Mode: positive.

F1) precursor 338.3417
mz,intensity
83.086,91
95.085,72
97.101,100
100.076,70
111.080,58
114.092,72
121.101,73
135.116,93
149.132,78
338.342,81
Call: Likely formula C22H43NO ([M+H]+, ion C22H44NO+). Observed at 9.2 min.
Assigned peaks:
  338.342 C22H44NO+ (precursor)
  149.132 C11H17+
  135.116 C10H15+
  121.101 C9H13+
  114.092 C6H12NO+
  111.080 C7H11O+
  100.076 C5H10NO+
  97.101 C7H13+
  95.085 C7H11+
  83.086 C6H11+

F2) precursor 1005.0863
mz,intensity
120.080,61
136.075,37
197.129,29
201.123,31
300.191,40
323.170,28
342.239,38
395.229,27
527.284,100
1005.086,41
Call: Unknown. Observed at 4.5 min.

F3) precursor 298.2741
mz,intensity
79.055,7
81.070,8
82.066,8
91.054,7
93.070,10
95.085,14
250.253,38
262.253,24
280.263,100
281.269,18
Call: A weak lead: SPB 18:2;O2, C18H35NO2, [M+H]+. Observed at 5.8 min.
Assigned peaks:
  280.263 C18H34NO+
  262.253 C18H32N+
  250.253 C17H32N+
  95.085 C7H11+
  93.070 C7H9+
  91.054 C7H7+
  82.066 C5H8N+
  81.070 C6H9+
  79.055 C6H7+

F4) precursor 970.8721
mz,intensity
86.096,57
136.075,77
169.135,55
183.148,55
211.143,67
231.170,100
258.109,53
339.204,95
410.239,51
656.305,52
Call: Small ions: 86.096 C5H12N+. Observed at 5.1 min.

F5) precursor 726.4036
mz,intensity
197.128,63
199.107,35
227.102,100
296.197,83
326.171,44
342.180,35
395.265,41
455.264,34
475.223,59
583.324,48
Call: No annotation. Observed at 4.5 min.

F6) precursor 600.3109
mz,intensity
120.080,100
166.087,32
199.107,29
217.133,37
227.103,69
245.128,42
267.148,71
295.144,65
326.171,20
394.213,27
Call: Small ions: 166.087 C9H12NO2+. Observed at 4.7 min.

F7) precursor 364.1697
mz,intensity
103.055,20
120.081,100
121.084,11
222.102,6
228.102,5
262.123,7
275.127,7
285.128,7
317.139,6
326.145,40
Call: Small ions: 103.055 C8H7+. Observed at 4.4 min.

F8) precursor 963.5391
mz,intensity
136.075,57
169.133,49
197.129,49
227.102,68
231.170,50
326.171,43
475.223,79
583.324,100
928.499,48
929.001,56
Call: Precursor loses H2O + NH3 to 928.499. Small ions: 169.133 C9H17N2O+. Observed at 4.7 min.

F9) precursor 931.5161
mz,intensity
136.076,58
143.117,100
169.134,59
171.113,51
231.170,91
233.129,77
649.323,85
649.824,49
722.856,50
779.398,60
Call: Small ions: 169.134 C9H17N2O+, 136.076 C8H10NO+. Observed at 4.8 min.

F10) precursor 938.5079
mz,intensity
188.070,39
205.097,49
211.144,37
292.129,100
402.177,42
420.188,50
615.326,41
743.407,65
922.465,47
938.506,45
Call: No annotation. Observed at 4.6 min.

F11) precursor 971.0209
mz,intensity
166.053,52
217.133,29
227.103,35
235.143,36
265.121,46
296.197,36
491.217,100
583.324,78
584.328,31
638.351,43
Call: Not annotated. Observed at 4.5 min.

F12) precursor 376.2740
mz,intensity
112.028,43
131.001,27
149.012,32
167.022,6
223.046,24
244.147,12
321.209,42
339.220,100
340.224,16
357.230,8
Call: Unassigned. Observed at 8.0 min.

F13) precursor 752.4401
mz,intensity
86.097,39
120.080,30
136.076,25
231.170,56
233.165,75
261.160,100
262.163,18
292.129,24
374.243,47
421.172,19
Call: Small ions: 136.076 C8H10NO+, 86.097 C5H12N+. Observed at 4.8 min.

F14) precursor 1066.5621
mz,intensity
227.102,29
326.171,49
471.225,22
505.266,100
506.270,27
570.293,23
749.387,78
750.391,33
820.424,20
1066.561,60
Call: Likely formula C56H75N9O12 ([M+H]+, ion C56H76N9O12+). Observed at 4.8 min.
Candidates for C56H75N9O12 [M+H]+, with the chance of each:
  COC(=O)C(Cc1ccccc1)NC(=O)C(NC(=O)C(CCC(=O)O)NC(=O)C1CCCN1C(=O)C(Cc1ccccc1)NC(=O)C1CCCN1C(=O)C(C)NC(=O)C(NC(=O)C(N)Cc1ccccc1)C(C)C)C(C)C (in silico): 15%
  none of these: 85%

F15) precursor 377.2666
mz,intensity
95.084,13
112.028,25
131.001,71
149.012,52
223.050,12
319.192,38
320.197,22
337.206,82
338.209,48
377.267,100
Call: Ion formula C21H38NaO4+; adduct and structure open. This ion alone may not settle the call. Much of the strong signal is not assigned to this ion. Observed at 7.6 min.

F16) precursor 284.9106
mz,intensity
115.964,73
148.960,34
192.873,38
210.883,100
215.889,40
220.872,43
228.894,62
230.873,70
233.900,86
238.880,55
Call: Reads as inorganic or metal-containing ion. Observed at 10.4 min.

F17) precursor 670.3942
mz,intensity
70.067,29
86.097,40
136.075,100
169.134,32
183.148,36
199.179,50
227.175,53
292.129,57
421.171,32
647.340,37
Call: Small ions: 169.134 C9H17N2O+. Observed at 4.5 min.

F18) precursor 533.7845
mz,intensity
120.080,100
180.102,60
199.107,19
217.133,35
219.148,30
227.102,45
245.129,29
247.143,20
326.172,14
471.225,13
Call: Unassigned. Observed at 4.7 min.

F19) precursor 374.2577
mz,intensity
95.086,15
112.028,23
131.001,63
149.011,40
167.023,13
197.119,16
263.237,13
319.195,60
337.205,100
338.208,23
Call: Small ions: 95.086 C7H11+. Observed at 7.6 min.

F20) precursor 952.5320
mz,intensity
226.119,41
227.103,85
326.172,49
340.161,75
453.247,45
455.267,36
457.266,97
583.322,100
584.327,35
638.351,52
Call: Not annotated. Observed at 5.0 min.

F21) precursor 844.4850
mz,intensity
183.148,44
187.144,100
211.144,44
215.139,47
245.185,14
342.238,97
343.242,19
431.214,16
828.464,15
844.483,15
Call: No confident match or formula. Observed at 4.6 min.

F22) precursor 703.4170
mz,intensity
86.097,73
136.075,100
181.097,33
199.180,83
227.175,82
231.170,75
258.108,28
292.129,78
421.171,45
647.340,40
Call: Small ions: 86.097 C5H12N+. Observed at 4.6 min.

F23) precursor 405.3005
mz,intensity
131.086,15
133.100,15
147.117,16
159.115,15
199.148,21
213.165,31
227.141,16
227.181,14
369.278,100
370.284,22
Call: [M+H]+ of C25H40O4; probably COC(=O)CCC(C)C1CCC2C3CC(=O)C4CC(O)CCC4(C)C3CCC12C or a near isomer. A better scan would help confirm this. Observed at 6.0 min.
Assigned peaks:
  369.278 C25H37O2+
  199.148 C15H19+
  147.117 C11H15+
  131.086 C10H11+
Candidates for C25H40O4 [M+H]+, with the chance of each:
  COC(=O)CCC(C)C1CCC2C3C(=O)CC4CC(O)CCC4(C)C3CCC12C: 21%
  COC(=O)CCC(C)C1CCC2C3CC(=O)C4CC(O)CCC4(C)C3CCC12C: 8%
  none of these: 71%

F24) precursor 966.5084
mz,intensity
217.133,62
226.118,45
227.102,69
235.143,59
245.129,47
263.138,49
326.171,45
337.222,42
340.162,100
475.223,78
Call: Unknown. Observed at 4.9 min.

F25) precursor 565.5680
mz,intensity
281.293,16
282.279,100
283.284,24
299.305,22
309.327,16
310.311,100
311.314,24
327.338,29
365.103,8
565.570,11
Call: [M+H]+ of C36H72N2O2; probably N-[2-(hexadecanoylamino)ethyl]octadecanamide, CCCCCCCCCCCCCCCCCC(=O)NCCNC(=O)CCCCCCCCCCCCCCC or a near isomer. Likely class: Fatty Acyls. Observed at 9.4 min.
Assigned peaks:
  565.570 C36H73N2O2+ (precursor)
  327.338 C20H43N2O+
  310.311 C20H40NO+
  309.327 C20H41N2+
  299.305 C18H39N2O+
  282.279 C18H36NO+
  281.293 C18H37N2+
Candidates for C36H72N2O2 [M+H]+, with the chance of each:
  N-[2-(hexadecanoylamino)ethyl]octadecanamide, CCCCCCCCCCCCCCCCCC(=O)NCCNC(=O)CCCCCCCCCCCCCCC: 73%
  none of these: 27%

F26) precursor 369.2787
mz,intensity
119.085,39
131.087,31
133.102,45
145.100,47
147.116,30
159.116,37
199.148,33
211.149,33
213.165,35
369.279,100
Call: Likely formula C25H40O4 ([M+H-2H2O]+, ion C25H37O2+). Observed at 6.0 min.
Assigned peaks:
  369.279 C25H37O2+ (precursor)
  211.149 C16H19+
  199.148 C15H19+
  159.116 C12H15+
  147.116 C11H15+
  145.100 C11H13+
  119.085 C9H11+

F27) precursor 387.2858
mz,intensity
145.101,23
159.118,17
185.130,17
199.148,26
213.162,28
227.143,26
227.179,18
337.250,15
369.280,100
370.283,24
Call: Small ions: 145.101 C11H13+. Observed at 6.0 min.

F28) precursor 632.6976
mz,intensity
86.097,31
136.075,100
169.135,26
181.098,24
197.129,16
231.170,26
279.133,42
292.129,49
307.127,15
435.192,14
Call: Small ions: 86.097 C5H12N+. Observed at 4.5 min.

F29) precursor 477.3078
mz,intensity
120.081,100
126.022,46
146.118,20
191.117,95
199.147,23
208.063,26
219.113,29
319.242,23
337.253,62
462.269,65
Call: Likely formula C25H40N4O5 ([M+H]+, ion C25H41N4O5+). Likely class: Polypeptides. A better scan would help confirm this. Observed at 4.4 min.
Assigned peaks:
  219.113 C12H15N2O2+
  208.063 C13H8N2O+•
  199.147 C15H19+
  191.117 C11H15N2O+
  146.118 C7H16NO2+
Candidates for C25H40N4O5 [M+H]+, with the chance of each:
  COC(=O)C(CC(C)C)NC(=O)C(CC(C)C)NC(=O)C(Cc1ccccc1)NC(=O)C(C)N (in silico): 16%
  none of these: 84%

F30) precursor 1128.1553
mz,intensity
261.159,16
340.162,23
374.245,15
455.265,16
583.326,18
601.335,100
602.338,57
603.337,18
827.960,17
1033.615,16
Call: Unknown. Observed at 4.8 min.

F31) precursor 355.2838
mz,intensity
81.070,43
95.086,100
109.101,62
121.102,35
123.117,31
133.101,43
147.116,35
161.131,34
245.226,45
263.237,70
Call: Likely formula C21H38O4 ([M+H]+, ion C21H39O4+). Observed at 7.6 min.
Assigned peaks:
  263.237 C18H31O+
  245.226 C18H29+
  147.116 C11H15+
  133.101 C10H13+
  123.117 C9H15+
  121.102 C9H13+
  109.101 C8H13+
  95.086 C7H11+
  81.070 C6H9+

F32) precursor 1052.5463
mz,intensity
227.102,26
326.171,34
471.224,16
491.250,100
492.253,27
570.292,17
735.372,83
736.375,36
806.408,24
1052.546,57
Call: Tentatively CC(NC(=O)C(NC(=O)C(N)Cc1ccccc1)C(C)C)C(=O)N1CCCC1C(=O)NC(Cc1ccccc1)C(=O)N1CCCC1C(=O)NC(CCC(=O)O)C(=O)NC(C(=O)NC(Cc1ccccc1)C(=O)O)C(C)C or a related isomer (C55H73N9O12, [M+H]+). Observed at 4.5 min.
Candidates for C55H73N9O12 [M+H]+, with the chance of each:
  CC(NC(=O)C(NC(=O)C(N)Cc1ccccc1)C(C)C)C(=O)N1CCCC1C(=O)NC(Cc1ccccc1)C(=O)N1CCCC1C(=O)NC(CCC(=O)O)C(=O)NC(C(=O)NC(Cc1ccccc1)C(=O)O)C(C)C: 67%
  none of these: 33%

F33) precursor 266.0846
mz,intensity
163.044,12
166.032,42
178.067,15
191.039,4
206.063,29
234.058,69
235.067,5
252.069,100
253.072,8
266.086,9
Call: Likely formula C13H15NO3S ([M+H]+, ion C13H16NO3S+). Observed at 5.6 min.
Assigned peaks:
  266.086 C13H16NO3S+ (precursor)
  252.069 C12H14NO3S+
  234.058 C12H12NO2S+
  206.063 C11H12NOS+
  166.032 C8H8NOS+
  163.044 C9H9NS+•

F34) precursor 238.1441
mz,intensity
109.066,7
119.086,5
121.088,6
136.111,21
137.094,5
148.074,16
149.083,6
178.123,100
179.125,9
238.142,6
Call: Likely formula C13H19NO3 ([M+H]+, ion C13H20NO3+). Observed at 4.9 min.
Assigned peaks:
  238.142 C13H20NO3+ (precursor)
  178.123 C11H16NO+
  136.111 C9H14N+
  119.086 C9H11+

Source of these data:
Organism: Mus musculus
Acquired on: impact
Preparation in this study: C18 reversed-phase UHPLC, Bruker Maxis Impact QTOF, positive polarity data-dependent MS/MS; 5 µL injection; samples in 96-well plates.
Sample: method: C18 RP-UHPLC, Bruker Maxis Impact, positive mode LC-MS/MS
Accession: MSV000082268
